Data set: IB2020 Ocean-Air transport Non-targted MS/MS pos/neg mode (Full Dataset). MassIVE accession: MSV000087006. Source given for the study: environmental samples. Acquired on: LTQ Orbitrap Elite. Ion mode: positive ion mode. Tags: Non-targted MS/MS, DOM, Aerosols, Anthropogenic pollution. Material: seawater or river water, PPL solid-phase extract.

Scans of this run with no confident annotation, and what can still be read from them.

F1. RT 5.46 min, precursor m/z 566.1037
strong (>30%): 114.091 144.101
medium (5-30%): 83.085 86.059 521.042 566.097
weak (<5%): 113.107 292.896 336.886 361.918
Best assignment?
Fragments with one fitting formula: 144.101 C7H14NO2+, 114.091 C6H12NO+, 86.059 C4H8NO+, 83.085 C6H11+.

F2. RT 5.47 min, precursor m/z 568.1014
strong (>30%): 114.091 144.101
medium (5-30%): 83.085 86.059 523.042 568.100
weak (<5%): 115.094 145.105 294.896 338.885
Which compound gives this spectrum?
Fragments with one fitting formula: 144.101 C7H14NO2+, 114.091 C6H12NO+, 86.059 C4H8NO+, 83.085 C6H11+.

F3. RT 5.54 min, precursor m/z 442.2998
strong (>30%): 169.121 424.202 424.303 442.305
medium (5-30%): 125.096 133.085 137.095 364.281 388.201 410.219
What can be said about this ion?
The ion is C20H44NO9+. A better scan would help confirm this.

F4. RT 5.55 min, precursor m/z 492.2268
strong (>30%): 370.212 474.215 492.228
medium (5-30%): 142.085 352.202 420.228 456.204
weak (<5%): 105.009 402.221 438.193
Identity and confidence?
Neutral losses: H2O to 474.215, 2 H2O to 456.204. Fragments with one fitting formula: 142.085 C7H12NO2+.

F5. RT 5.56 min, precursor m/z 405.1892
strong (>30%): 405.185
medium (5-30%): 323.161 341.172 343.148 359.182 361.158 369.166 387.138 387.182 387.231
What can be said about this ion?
Neutral losses: 2 H2O to 369.166, CH2O2 to 359.182, CH2O2 + H2O to 341.172.

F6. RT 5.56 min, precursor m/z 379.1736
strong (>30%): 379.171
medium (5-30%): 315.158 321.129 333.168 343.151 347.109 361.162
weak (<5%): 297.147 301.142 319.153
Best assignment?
Ion C20H27O7+, likely [M+H]+ of C20H26O7; structure open.
Peak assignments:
297.147 = C19H21O3+ loss of CH6O4
301.142 = C18H21O4+ loss of C2H6O3
315.158 = C19H23O4+ loss of CH2O2 + H2O
319.153 = C18H23O5+ loss of C2H4O2
333.168 = C19H25O5+ loss of CH2O2
343.151 = C20H23O5+ loss of 2 H2O
361.162 = C20H25O6+ loss of H2O
379.171 = C20H27O7+ (precursor)

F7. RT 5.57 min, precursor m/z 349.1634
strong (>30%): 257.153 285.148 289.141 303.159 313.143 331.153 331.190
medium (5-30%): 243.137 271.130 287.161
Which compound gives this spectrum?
Ion C19H25O6+, likely [M+H]+ of C19H24O6; structure open.

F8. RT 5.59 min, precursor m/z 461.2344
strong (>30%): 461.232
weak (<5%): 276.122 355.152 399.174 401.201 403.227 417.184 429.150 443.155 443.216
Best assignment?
Ion formula probably C20H38NaO10+. This ion alone may not settle the call.

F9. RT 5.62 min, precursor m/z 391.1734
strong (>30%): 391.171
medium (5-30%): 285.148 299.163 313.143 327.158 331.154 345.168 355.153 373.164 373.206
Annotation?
Ion C21H27O7+, likely [M+H]+ of C21H26O7; structure open.

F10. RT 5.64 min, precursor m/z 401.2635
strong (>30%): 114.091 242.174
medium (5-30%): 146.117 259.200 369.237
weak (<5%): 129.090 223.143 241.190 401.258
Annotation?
[M+H]+ of C20H36N2O6; a weak lead is COC(=O)CCCCCNC(=O)CCCCC(=O)NCCCCCC(=O)OC or something close to it. Class: Fatty Acyls.
Peak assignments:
114.091 = C6H12NO+
146.117 = C7H16NO2+
241.190 = C13H25N2O2+ loss of C7H12O4
242.174 = C13H24NO3+ loss of C7H13NO3
259.200 = C13H27N2O3+ loss of C7H10O3
369.237 = C19H33N2O5+ loss of CH4O
401.258 = C20H37N2O6+ (precursor)

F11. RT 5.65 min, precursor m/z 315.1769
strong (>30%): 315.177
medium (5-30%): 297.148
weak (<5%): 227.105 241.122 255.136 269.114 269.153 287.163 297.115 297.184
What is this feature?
Probably not a sample metabolite as such: calcium adduct ion, CaC14H31N2OS+.

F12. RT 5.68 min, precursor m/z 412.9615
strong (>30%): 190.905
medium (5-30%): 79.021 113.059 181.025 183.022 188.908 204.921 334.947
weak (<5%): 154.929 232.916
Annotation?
Reads as inorganic or metal-containing ion.

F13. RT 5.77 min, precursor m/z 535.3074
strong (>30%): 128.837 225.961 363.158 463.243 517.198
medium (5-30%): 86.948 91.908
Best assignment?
The ion is C24H48NaO11+. This ion alone may not settle the call.

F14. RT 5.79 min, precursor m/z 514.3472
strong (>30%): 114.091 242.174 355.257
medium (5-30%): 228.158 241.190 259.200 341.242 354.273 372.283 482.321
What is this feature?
Likely COC(=O)CCCCCNC(=O)CCCCCNC(=O)CCCCCNC(=O)CCCCC(=O)OC (C26H47N3O7, [M+H]+). Class: Fatty Acyls.
Peak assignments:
114.091 = C6H12NO+
228.158 = C12H22NO3+
241.190 = C13H25N2O2+
242.174 = C13H24NO3+ (*CCCCCC(=O)NCCCCCC(=O)OC)
259.200 = C13H27N2O3+ (*NCCCCCC(=O)NCCCCCC(=O)OC)
341.242 = C18H33N2O4+ loss of C8H15NO3
354.273 = C19H36N3O3+ loss of C7H12O4
355.257 = C19H35N2O4+ (*CCCCCC(=O)NCCCCCC(=O)NCCCCCC(=O)OC)
372.283 = C19H38N3O4+ (*NCCCCCC(=O)NCCCCCC(=O)NCCCCCC(=O)OC)
Structure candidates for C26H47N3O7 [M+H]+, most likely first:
COC(=O)CCCCCNC(=O)CCCCCNC(=O)CCCCCNC(=O)CCCCC(=O)OC: 74%
other: 26%

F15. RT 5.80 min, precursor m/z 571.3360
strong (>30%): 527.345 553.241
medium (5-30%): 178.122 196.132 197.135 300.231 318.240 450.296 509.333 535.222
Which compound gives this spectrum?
Neutral losses: CO2 to 527.345.

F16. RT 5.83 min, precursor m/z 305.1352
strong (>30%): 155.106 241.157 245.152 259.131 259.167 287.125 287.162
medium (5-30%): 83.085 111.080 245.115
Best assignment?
Fragments with one fitting formula: 155.106 C9H15O2+, 111.080 C7H11O+, 83.085 C6H11+.

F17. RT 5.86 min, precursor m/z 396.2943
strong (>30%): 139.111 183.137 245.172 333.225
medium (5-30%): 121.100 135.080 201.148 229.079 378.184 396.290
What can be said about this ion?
Ranked ion formulas (unconfirmed): C19H42NO7+ 0.41. Fragments with one fitting formula: 139.111 C9H15O+, 135.080 C9H11O+, 121.100 C9H13+.

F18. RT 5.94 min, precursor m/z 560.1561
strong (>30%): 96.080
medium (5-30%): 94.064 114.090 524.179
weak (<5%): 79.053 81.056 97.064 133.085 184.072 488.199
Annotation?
Ranked ion formulas (unconfirmed): C27H30NO10S+ 0.12. Fragments with one fitting formula: 114.090 C6H12NO+, 96.080 C6H10N+, 94.064 C6H8N+.

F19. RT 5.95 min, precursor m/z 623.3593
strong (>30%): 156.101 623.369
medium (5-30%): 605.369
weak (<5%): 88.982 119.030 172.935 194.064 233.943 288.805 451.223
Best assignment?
The ion is C28H56NaO13+. This ion alone may not settle the call. Some main peaks are unassigned, so the spectrum may be mixed.

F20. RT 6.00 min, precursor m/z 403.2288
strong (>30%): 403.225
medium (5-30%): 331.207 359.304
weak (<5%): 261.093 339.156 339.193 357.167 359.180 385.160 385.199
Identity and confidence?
No annotation.

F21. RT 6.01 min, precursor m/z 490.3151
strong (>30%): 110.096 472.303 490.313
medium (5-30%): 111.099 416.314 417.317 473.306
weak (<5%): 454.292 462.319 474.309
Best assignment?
Ion formula probably C28H44NO6+.
Peak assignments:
110.096 = C7H12N+
416.314 = C26H42NO3+ loss of C2H2O3
472.303 = C28H42NO5+ loss of H2O
490.313 = C28H44NO6+ (precursor)
Structure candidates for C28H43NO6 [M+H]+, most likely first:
Borrelidin, CC1CC(C)CC(C)C(O)C(C#N)=CC=CCC(C2CCCC2C(=O)O)OC(=O)CC(O)C(C)C1: 18%
other: 82%

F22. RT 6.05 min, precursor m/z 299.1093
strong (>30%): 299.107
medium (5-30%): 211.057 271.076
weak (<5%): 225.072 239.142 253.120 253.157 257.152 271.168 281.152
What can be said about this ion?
Probably not a sample metabolite as such: calcium adduct ion, CaC12H23N2O2S+.

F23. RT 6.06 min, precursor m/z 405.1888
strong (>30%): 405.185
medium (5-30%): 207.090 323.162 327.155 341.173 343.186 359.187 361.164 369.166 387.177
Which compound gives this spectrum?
Neutral losses: H2O to 387.177, 2 H2O to 369.166, CH2O2 + H2O to 341.173.

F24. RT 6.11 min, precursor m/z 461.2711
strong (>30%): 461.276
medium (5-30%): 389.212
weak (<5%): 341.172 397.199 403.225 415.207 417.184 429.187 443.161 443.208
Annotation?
No confident match or formula.

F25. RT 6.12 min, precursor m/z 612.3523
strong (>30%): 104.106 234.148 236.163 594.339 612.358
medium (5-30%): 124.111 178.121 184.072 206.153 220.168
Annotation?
Neutral losses: H2O to 594.339. Fragments with one fitting formula: 124.111 C8H14N+, 104.106 C5H14NO+. Possible markers: 104.106 (choline).

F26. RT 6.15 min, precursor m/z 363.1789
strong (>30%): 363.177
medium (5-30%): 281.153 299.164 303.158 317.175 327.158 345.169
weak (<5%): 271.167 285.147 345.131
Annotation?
Ion C20H27O6+, likely [M+H]+ of C20H26O6; structure open.

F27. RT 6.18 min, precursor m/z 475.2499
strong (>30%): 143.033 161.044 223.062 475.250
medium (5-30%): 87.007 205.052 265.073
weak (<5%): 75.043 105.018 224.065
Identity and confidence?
Ranked ion formulas (unconfirmed): C27H39O5S+ 0.38. Fragments with one fitting formula: 161.044 C6H9O5+, 143.033 C6H7O4+, 87.007 C3H3O3+.

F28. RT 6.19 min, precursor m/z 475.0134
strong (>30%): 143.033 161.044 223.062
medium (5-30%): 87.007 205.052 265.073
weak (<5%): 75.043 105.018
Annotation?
Reads as metal adduct ion.

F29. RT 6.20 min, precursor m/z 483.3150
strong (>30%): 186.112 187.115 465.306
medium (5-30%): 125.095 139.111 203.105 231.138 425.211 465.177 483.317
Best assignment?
The ion is C23H47O10+. This ion alone may not settle the call.

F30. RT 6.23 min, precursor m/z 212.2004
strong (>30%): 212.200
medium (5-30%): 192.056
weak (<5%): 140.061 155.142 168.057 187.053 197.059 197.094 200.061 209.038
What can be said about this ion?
Ion formula probably C13H26NO+. Possibly formed in the source.
